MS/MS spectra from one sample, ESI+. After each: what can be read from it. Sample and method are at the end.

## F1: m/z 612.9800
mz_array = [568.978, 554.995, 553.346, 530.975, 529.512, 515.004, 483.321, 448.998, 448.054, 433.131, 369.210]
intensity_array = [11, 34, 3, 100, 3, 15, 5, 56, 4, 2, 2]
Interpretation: Reads as inorganic or metal-containing ion. This scan alone may not settle the call. RT = 2.7 min

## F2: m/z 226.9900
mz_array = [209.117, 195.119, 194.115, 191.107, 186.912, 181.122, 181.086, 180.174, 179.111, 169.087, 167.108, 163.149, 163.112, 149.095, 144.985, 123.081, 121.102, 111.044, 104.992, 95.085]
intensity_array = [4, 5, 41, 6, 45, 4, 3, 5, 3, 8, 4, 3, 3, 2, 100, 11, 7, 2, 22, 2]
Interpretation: Reads as inorganic or metal-containing ion. This scan alone may not settle the call. RT = 2.7 min

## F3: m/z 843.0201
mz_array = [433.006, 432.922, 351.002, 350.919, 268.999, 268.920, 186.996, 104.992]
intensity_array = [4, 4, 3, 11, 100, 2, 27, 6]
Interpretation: Reads as salt cluster ion (C20H30O20Na11+). RT = 2.7 min

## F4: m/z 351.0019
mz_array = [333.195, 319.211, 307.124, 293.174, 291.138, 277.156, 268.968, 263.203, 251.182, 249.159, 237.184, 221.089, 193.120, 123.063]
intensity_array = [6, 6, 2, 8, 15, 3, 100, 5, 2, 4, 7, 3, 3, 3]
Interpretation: Reads as salt cluster ion (C8H12O8Na5+). This scan alone may not settle the call. RT = 2.8 min

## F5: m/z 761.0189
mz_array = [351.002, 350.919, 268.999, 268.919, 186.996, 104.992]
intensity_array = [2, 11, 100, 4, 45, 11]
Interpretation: Reads as salt cluster ion (C18H27O18Na10+). RT = 2.7 min

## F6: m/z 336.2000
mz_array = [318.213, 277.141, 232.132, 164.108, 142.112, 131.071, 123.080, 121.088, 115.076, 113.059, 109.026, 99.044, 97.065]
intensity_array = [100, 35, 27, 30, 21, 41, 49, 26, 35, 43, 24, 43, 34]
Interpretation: Best ion formula, uncertain: C15H30NO7+. This ion alone may not settle the call. RT = 3.0 min

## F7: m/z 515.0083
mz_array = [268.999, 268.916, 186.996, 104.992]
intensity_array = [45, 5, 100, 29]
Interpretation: Candidate ion formulas, none certain: C10H21NaO18PS+, score 0.15. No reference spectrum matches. RT = 2.8 min

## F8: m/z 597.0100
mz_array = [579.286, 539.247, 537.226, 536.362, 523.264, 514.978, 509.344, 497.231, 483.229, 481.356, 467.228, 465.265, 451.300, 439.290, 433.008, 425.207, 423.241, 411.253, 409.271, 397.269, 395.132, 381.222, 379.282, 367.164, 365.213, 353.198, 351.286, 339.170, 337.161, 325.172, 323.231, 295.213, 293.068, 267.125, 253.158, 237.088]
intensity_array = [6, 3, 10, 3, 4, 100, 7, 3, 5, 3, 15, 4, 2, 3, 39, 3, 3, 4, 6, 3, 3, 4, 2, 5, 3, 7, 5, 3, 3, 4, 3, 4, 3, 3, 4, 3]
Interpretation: Reads as salt cluster ion (C14H21O14Na8+). This scan alone may not settle the call. RT = 2.8 min

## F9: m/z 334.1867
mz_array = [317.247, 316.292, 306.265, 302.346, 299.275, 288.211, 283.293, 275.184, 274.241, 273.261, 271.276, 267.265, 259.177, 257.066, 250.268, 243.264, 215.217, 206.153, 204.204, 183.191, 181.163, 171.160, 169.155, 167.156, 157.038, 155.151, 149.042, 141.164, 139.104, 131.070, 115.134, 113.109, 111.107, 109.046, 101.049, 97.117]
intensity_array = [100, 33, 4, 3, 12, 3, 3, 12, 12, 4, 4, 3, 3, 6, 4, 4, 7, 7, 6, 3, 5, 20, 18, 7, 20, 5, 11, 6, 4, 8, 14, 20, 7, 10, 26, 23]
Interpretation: Small ions: 171.160 C8H19N4+, 141.164 C10H21+. Formula: undetermined. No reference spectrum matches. RT = 2.9 min

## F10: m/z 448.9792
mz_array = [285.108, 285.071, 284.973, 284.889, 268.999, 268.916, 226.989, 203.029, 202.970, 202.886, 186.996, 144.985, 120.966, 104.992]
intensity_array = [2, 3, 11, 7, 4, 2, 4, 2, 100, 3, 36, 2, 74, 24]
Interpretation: Reads as inorganic or metal-containing ion. RT = 2.7 min

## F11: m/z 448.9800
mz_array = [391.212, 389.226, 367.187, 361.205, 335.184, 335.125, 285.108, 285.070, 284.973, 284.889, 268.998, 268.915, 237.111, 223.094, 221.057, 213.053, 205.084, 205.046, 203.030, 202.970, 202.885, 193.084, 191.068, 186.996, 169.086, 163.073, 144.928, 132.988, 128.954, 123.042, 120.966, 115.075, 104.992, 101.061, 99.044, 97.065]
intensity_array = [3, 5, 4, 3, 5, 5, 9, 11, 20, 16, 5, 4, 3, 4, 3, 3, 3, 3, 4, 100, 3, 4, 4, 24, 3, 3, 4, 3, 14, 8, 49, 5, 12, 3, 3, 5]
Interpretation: Reads as inorganic or metal-containing ion. RT = 2.8 min

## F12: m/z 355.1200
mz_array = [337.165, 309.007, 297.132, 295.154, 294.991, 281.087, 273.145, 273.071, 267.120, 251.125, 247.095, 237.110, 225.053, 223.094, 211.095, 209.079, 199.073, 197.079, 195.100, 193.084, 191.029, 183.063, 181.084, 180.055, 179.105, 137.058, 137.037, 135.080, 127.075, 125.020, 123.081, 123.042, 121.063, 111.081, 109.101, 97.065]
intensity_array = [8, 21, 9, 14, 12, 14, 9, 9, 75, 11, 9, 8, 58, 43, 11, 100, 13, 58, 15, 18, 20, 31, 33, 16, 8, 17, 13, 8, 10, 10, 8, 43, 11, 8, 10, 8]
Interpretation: Small ions: 123.081 C8H11O+, 111.081 C7H11O+, 109.101 C8H13+. Formula: undetermined. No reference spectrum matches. RT = 2.9 min

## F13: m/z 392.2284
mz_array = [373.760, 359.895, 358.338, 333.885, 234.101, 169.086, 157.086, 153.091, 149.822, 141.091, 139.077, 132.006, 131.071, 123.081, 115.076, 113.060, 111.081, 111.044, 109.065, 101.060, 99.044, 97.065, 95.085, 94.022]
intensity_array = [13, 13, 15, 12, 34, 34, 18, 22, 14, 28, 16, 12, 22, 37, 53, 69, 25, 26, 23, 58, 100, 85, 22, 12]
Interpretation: Peaks explained: 113.060 C6H9O2+, 101.060 C5H9O2+, 99.044 C5H7O2+, 97.065 C6H9O+. Best ion formula, uncertain: C18H34NO8+. RT = 2.9 min

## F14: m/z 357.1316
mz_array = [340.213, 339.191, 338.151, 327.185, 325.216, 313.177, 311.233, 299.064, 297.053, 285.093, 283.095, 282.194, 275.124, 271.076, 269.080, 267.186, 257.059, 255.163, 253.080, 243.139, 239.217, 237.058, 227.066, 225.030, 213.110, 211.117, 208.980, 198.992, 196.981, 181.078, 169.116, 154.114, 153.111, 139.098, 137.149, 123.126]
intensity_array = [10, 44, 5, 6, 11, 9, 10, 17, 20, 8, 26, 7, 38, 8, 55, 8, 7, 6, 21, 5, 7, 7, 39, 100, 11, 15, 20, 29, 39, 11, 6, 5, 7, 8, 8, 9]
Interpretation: Tentatively topiramate, CC1(C)OC2COC3(COS(N)(=O)=O)OC(C)(C)OC3C2O1 or a related isomer (C12H21NO8S, [M+NH4]+). This scan alone may not settle the call. RT = 2.8 min.
Possible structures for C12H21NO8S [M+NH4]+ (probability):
  topiramate, CC1(C)OC2COC3(COS(N)(=O)=O)OC(C)(C)OC3C2O1 (0.69)
  something else (0.31)

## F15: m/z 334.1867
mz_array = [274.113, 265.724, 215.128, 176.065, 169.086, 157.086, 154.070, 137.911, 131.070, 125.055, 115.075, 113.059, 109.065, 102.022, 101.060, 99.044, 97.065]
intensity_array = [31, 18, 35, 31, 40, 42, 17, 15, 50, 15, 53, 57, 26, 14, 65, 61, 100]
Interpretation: C15H28NO7+; most likely C15H24O7 as [M+NH4]+. No structure assigned. This scan alone may not settle the call. RT = 2.9 min

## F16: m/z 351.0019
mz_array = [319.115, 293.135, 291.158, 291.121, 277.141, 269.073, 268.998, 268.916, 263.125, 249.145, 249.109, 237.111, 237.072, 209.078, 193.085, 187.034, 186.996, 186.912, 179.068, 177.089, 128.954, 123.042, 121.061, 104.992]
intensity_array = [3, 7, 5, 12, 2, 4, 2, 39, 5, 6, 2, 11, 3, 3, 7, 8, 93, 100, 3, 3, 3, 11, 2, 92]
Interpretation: Reads as salt cluster ion (C8H12O8Na5+). This scan alone may not settle the call. RT = 2.8 min

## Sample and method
Instrument: LTQ Velos ETD
Sample: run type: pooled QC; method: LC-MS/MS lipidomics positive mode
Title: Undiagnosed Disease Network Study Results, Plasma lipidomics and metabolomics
